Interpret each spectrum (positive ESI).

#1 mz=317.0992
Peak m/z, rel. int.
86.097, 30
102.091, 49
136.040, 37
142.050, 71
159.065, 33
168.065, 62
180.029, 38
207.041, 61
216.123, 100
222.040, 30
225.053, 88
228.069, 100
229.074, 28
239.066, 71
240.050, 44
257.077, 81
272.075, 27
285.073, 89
Mass differences fit CH4O to 285.073. Small ions: 142.050 C6H8NO3+, 86.097 C5H12N+. Often a marker: 86.097 (leucine or isoleucine immonium); isomers are possible. Retention time: 88 s.

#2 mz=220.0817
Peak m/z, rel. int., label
56.965, 14, 
68.997, 11, C3HO2+ loss of C5H13NO4
87.044, 10, C4H7O2+ loss of C4H7NO4
90.977, 28, 
101.023, 62, C4H5O3+ loss of C4H9NO3
103.039, 11, C4H7O3+ loss of C4H7NO3
119.034, 38, C4H7O4+ loss of C4H7NO2
129.018, 72, C5H5O4+ loss of C3H9NO2
136.010, 11, 
143.034, 88, C6H7O4+ loss of C2H7NO2
161.059, 11, 
165.013, 13, 
171.029, 40, C7H7O5+ loss of CH7NO
174.055, 100, 
174.113, 11, 
181.013, 11, 
202.124, 10, 
220.083, 68, precursor
Tentative composition C8H14NO6+. Retention time: 89 s.

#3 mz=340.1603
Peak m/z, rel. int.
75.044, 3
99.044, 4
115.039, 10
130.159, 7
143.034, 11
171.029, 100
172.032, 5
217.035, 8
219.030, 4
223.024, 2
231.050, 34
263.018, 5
Small ions: 130.159 C8H20N+, 115.039 C5H7O3+. Retention time: 90 s.

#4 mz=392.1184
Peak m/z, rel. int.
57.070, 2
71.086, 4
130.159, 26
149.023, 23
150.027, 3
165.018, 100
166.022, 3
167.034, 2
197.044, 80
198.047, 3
Small ions: 130.159 C8H20N+. Tentative formulas, best first: C12H24N3NaO8P+ (100% of fragment height). Retention time: 91 s.

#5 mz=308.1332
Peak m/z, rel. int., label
75.044, 7, C3H7O2+
99.044, 4, C5H7O2+
105.055, 15, C4H9O3+
115.039, 10, C5H7O3+ loss of C7H15NO5
143.034, 15, C6H7O4+ loss of C6H15NO4
157.049, 5, C7H9O4+ loss of C5H13NO4
171.029, 100, 
186.052, 4, 
205.013, 4, 
217.013, 11, 
217.035, 4, 
217.071, 25, C9H13O6+ loss of C3H9NO2
221.044, 8, 
231.050, 29, C9H11O7+ loss of C3H11NO
245.010, 4, 
245.065, 52, C10H13O7+ loss of C2H9NO
249.039, 4, 
275.019, 4, 
Ion C12H22NO8+, likely [M+NH4]+ of C12H18O8; structure open. Retention time: 93 s.

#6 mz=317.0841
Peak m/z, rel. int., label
62.060, 8, 
81.070, 6, C6H9+
84.081, 5, 
86.097, 9, 
102.091, 100, 
103.095, 10, 
115.039, 5, C5H7O3+
123.117, 24, 
127.000, 16, C3H4NaO4+ loss of C8H14O5
139.038, 5, 
159.066, 7, C7H11O4+ loss of C4H7NaO5
180.102, 5, 
181.047, 11, C7H10NaO4+ loss of C4H8O5
225.037, 36, C8H10NaO6+ loss of C3H8O3
253.032, 31, 
258.062, 6, 
285.058, 28, C10H14NaO8+ loss of CH4O
317.085, 19, precursor
Tentative composition C11H18NaO9+. May be an in-source fragment. Retention time: 95 s.

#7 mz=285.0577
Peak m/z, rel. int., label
89.060, 2, 
133.086, 2, 
139.038, 2, 
155.034, 13, C7H7O4+ loss of C3H7NaO4
163.039, 4, 
165.018, 4, C8H5O4+ loss of C2H9NaO4
169.049, 4, 
179.034, 3, 
221.045, 8, 
225.037, 100, C8H10NaO6+ loss of C2H4O2
226.041, 4, 
227.055, 9, C10H11O6+ loss of H3NaO2
239.149, 3, 
253.032, 49, C9H10NaO7+ loss of CH4O
254.036, 3, 
285.058, 47, precursor
Ion C10H14NaO8+, likely [M+Na]+ of C10H14O8; structure open. Retention time: 95 s.

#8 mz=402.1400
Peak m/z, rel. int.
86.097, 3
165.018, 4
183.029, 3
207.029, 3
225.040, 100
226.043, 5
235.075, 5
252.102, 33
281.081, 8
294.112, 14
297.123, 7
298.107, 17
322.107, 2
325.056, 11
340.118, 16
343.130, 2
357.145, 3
No confident match or formula. Retention time: 100 s.

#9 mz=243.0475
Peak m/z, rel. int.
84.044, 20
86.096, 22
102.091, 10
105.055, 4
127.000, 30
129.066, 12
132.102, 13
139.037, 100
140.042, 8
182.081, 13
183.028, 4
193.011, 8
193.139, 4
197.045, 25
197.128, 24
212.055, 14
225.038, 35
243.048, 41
Mass differences fit H2O to 225.038. Small ions: 84.044 C4H6NO+. Often a marker: 84.044 (glutamate or glutamine fragment); isomers are possible. Retention time: 101 s.

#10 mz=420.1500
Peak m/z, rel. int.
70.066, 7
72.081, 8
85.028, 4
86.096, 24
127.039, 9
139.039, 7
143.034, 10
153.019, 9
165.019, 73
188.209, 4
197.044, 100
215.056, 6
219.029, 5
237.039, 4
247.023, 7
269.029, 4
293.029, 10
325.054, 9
Small ions: 86.096 C5H12N+, 72.081 C4H10N+, 70.066 C4H8N+. Often a marker: 86.096 (leucine or isoleucine immonium); isomers are possible. Retention time: 102 s.

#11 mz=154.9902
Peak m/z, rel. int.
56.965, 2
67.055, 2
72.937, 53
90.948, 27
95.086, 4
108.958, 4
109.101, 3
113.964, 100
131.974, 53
Reads as inorganic or metal-containing ion. Retention time: 104 s.

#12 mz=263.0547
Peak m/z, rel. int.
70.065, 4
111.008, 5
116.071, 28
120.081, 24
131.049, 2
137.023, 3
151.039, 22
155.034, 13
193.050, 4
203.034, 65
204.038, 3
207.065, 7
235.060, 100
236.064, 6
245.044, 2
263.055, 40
Mass differences fit CO to 235.060, C2H4O2 to 203.034. Small ions: 116.071 C5H10NO2+. Retention time: 105 s.

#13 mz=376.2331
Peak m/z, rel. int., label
58.066, 7, C3H8N+
59.073, 4, 
60.081, 3, 
81.070, 3, 
86.097, 4, C5H12N+
90.055, 2, 
95.085, 10, C7H11+
123.080, 4, C8H11O+
143.118, 2, 
144.102, 12, C7H14NO2+
159.113, 7, 
236.149, 90, C10H22NO5+ loss of C8H12O2
237.153, 5, 
239.019, 3, 
340.212, 12, C18H30NO5+ loss of 2 H2O
358.222, 54, C18H32NO6+ loss of H2O
359.226, 3, 
376.233, 100, precursor
A weak lead: LDGTS 8:1;O, C18H33NO7, [M+H]+. Retention time: 105 s.

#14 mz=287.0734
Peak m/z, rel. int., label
70.065, 9, 
86.097, 4, 
112.087, 3, 
116.071, 4, 
139.039, 3, 
163.039, 4, C9H7O3+ loss of CH9NaO5
163.076, 4, 
167.034, 4, 
167.070, 5, C9H11O3+ loss of CH5NaO5
171.029, 4, C7H7O5+ loss of C3H9NaO3
174.088, 5, 
181.134, 4, 
213.040, 4, 
217.001, 10, 
227.053, 16, C8H12NaO6+ loss of C2H4O2
227.140, 4, 
255.047, 100, C9H12NaO7+ loss of CH4O
287.074, 75, precursor
Ion C10H16NaO8+, likely [M+Na]+ of C10H16O8; structure open. Retention time: 106 s.

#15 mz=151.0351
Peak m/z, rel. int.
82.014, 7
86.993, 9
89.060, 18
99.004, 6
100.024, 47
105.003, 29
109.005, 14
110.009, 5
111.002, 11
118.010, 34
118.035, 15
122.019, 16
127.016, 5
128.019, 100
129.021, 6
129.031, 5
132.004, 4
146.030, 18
Reads as magnesium adduct ion (MgC5H7N2O2+). Retention time: 107 s.

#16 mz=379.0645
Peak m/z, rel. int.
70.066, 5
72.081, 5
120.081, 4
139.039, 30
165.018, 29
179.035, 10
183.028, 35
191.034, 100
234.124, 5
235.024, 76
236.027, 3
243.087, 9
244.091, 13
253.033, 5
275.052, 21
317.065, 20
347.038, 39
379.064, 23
Mass differences fit CH4O to 347.038. Small ions: 72.081 C4H10N+. Tentative formulas, best first: C11H16N4O9P+ (93% of fragment height). Retention time: 107 s.

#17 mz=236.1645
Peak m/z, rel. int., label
86.097, 11, C5H12N+ loss of C9H10O2
87.100, 2, 
95.085, 1, C7H11+ loss of C7H11NO2
96.081, 2, C6H10N+ loss of C8H12O2
105.070, 1, C8H9+ loss of C6H13NO2
114.091, 5, C6H12NO+ loss of C8H10O
140.107, 1, 
152.107, 2, C9H14NO+ loss of C5H8O
164.107, 1, 
177.054, 1, 
190.050, 1, 
190.123, 1, 
190.159, 1, 
194.154, 1, C12H20NO+ loss of C2H2O
208.170, 1, 
218.154, 27, C14H20NO+ loss of H2O
219.158, 2, 
236.165, 100, precursor
Composition C14H22NO2+; not identified further. This scan alone may not settle the call. Retention time: 108 s.
Structure candidates for C14H21NO2 [M+H]+, most likely first: CC=CC=C1C=CC2NCC(CC)C(O)C12O, p=14% | JBIR-54, CCC=CC=CC(C)(O)C1=CC(=O)CC(C)N1, p=8% | CC1(C)CC(=O)C(=CN2CCCCC2)C(=O)C1, p=5% | 7-ethyl-1-azatricyclo[6.4.1.04,13]tridecane-6,12-dione, CCC1C(=O)CC2CCN3C(=O)CCCC1C23, p=5% | CC1CCCC(C2C(=O)CC(C)(C)CC2=O)=N1, p=3% | not listed, p=65%

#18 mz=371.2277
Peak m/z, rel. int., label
89.060, 100, C4H9O2+ from *CCOCCO
133.086, 48, C6H13O3+ from *CCOCCOCCO
177.112, 10, C8H17O4+ from *CCOCCOCCOCCO
263.021, 2, 
297.003, 2, 
339.013, 9, 
353.028, 11, 
354.033, 2, 
357.026, 7, 
371.229, 3, precursor
Likely Octaethylene glycol, OCCOCCOCCOCCOCCOCCOCCOCCO (C16H34O9, [M+H]+). Likely class: Organooxygen compounds. Retention time: 108 s.
Structure candidates for C16H34O9 [M+H]+, most likely first: Octaethylene glycol, OCCOCCOCCOCCOCCOCCOCCOCCO, p=71% | not listed, p=29%

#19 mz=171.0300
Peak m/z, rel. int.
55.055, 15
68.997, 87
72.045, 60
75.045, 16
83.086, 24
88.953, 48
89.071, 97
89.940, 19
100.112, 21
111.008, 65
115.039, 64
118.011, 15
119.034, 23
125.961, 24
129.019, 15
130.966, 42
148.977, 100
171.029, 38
Mass differences fit C2H2O to 129.019. Small ions: 129.019 C5H5O4+, 115.039 C5H7O3+, 111.008 C5H3O3+. Retention time: 108 s.

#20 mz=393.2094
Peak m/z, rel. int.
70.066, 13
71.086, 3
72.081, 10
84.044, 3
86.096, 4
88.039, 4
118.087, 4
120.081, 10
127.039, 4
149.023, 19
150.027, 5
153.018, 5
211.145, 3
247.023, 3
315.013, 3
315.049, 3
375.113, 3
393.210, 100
Small ions: 120.081 C8H10N+, 118.087 C5H12NO2+, 88.039 C3H6NO2+, 86.096 C5H12N+, 84.044 C4H6NO+, 72.081 C4H10N+, 71.086 C5H11+, 70.066 C4H8N+. Often a marker: 120.081 (phenylalanine immonium), 86.096 (leucine or isoleucine immonium), 70.066 (proline immonium); isomers are possible. Retention time: 109 s.

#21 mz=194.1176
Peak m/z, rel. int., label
58.066, 18, C3H8N+ loss of C8H8O2
59.050, 3, C3H7O+ loss of C8H9NO
89.060, 6, 
107.049, 3, C7H7O+ loss of C4H9NO
135.044, 51, C8H7O2+ loss of C3H9N
136.047, 2, 
148.112, 2, 
150.007, 2, 
170.973, 2, 
194.118, 100, precursor
Ion C11H16NO2+, likely [M]+ of C11H16NO2; structure open. Retention time: 109 s.
Structure candidates for C11H16NO2 [M]+, most likely first: (4-carboxyphenyl)methyl-trimethylazanium, C[N+](C)(C)Cc1ccc(C(=O)O)cc1, p=57% | (3-carboxyphenyl)methyl-trimethylazanium, C[N+](C)(C)Cc1cccc(C(=O)O)c1, p=6% | not listed, p=37%

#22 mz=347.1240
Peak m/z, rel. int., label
138.055, 13, C7H8NO2+
164.071, 13, C9H10NO2+ loss of C8H9NO4
166.050, 13, C8H8NO3+ loss of C9H11NO3
182.081, 12, C9H12NO3+ loss of C8H7NO3
208.061, 11, C10H10NO4+ loss of C7H9NO2
226.086, 16, C14H12NO2+ loss of C3H7NO4
240.102, 9, C15H14NO2+ loss of C2H5NO4
241.097, 21, C14H13N2O2+ loss of C3H6O4
256.096, 9, C15H14NO3+ loss of C2H5NO3
268.096, 17, C16H14NO3+ loss of CH5NO3
269.093, 12, C15H13N2O3+ loss of C2H6O3
284.091, 21, C16H14NO4+ loss of CH5NO2
286.107, 10, C16H16NO4+ loss of CH3NO2
287.102, 28, C15H15N2O4+ loss of C2H4O2
301.118, 24, C16H17N2O4+ loss of CH2O2
315.011, 9, 
319.129, 9, C16H19N2O5+ loss of CO
347.124, 100, precursor
Ion C17H19N2O6+, likely [M+H]+ of C17H18N2O6; structure open. Retention time: 109 s.

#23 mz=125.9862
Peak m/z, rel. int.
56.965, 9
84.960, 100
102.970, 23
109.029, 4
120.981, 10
Reads as calcium adduct ion (CaC3H4NO2+). Retention time: 110 s.

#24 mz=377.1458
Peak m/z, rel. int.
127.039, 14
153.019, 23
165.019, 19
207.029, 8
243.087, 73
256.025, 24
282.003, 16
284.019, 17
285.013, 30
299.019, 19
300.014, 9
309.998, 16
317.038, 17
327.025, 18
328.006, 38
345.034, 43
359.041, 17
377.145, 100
[M+H]+ of C17H20N4O6; best candidate, uncertain: Riboflavin, Cc1cc2nc3c(=O)[nH]c(=O)nc-3n(CC(O)C(O)C(O)CO)c2cc1C. Much of the strong signal is not assigned to this ion. Retention time: 110 s.

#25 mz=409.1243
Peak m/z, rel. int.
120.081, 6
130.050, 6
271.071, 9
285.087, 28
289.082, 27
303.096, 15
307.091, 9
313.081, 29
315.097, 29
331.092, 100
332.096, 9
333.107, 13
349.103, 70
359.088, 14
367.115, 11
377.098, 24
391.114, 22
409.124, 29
Mass differences fit H2O to 391.114, CH4O to 377.098, C2H2O to 367.115, C2H4O2 to 349.103. Tentative formulas, best first: C18H21N2O9+ (94% of fragment height). If right, neutral C18H20N2O9, [M+H]+. If C18H21N2O9+: peaks explained: 391.114 C18H19N2O8+, 377.098 C17H17N2O8+, 367.115 C16H19N2O8+, 359.088 C17H15N2O7+, 349.103 C16H17N2O7+, 333.107 C16H17N2O6+, 331.092 C16H15N2O6+, 315.097 C16H15N2O5+, 313.081 C16H13N2O5+, 307.091 C14H15N2O6+, 303.096 C15H15N2O5+, 289.082 C14H13N2O5+, 285.087 C15H13N2O4+, 271.071 C14H11N2O4+, 130.050 C5H8NO3+, 120.081 C8H10N+. Retention time: 111 s.

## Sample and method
Source given for the study: environmental samples
Mass spectrometer: Q Exactive
Preparation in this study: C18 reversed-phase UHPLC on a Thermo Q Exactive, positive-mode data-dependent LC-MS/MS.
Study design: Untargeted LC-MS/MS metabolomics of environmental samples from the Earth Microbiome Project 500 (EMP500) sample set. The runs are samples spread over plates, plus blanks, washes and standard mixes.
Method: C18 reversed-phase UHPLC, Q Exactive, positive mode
Data set: EMP 500 Metabolomics
Tags: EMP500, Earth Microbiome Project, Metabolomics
